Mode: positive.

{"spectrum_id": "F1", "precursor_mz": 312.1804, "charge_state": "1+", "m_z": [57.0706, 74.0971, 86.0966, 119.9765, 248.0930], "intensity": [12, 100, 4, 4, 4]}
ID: Best ion formula, uncertain: C16H26NO5+. Observed at 2.2 min.
Peaks: m/z 57.0706 C4H9+; m/z 74.0971 C4H12N+; m/z 86.0966 C5H12N+

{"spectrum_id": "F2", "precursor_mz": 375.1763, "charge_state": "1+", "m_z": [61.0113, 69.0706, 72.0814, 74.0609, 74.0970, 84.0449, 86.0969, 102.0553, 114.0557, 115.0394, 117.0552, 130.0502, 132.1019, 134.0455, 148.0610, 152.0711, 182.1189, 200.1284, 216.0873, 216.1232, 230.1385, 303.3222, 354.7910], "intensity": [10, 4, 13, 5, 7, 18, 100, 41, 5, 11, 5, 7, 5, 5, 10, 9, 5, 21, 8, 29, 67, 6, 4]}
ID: Best ion formula, uncertain: C16H27N2O8+. This spectrum alone may not be enough to confirm it. Observed at 2.2 min.
Peaks: m/z 69.0706 C5H9+; m/z 72.0814 C4H10N+; m/z 74.0609 C3H8NO+; m/z 74.0970 C4H12N+; m/z 84.0449 C4H6NO+; m/z 86.0969 C5H12N+; m/z 102.0553 C4H8NO2+; m/z 114.0557 C5H8NO2+; m/z 115.0394 C5H7O3+; m/z 117.0552 C5H9O3+; m/z 130.0502 C5H8NO3+; m/z 132.1019 C6H14NO2+; m/z 134.0455 C4H8NO4+; m/z 148.0610 C5H10NO4+; m/z 152.0711 C8H10NO2+; m/z 182.1189 C10H16NO2+; m/z 200.1284 C10H18NO3+; m/z 216.0873 C9H14NO5+; m/z 216.1232 C10H18NO4+; m/z 230.1385 C11H20NO4+

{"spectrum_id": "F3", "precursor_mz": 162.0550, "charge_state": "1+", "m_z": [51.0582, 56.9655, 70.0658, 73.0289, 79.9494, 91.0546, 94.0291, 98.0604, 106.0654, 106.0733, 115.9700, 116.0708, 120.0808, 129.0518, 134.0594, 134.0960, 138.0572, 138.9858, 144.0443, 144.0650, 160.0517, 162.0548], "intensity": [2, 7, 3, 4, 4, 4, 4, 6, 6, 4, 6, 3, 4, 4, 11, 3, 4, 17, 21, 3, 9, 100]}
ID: Composition C9H8NO2+; not identified further. Observed at 2.3 min.

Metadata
Organisms in the study include: Botrytis cinerea, Bacillus subtilis
MS platform: Q Exactive HF
Preparation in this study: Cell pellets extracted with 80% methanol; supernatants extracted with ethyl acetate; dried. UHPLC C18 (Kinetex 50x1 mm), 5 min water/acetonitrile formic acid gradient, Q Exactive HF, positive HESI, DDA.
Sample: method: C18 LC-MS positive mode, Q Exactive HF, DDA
Project: Botrytis-Bacillus - Interaction
Tags: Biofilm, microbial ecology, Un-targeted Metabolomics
